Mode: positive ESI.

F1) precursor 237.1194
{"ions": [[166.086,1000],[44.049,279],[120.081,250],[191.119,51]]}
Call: Low-mass fragments fit 44.049 C2H6N+. tR 1.9 min.

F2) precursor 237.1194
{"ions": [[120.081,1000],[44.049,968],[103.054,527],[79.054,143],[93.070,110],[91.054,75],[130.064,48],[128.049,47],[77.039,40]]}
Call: Low-mass fragments fit 93.070 C7H9+, 79.054 C6H7+, 44.049 C2H6N+. tR 1.9 min.

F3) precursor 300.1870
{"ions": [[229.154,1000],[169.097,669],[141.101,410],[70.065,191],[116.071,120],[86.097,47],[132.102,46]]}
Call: Low-mass fragments fit 70.065 C4H8N+. Often a marker: 70.065 (proline immonium); isomers are possible. tR 1.9 min.

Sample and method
Source: Penicillium atrosanguineum
MS platform: 6545 Q-TOF LC/MS
Preparation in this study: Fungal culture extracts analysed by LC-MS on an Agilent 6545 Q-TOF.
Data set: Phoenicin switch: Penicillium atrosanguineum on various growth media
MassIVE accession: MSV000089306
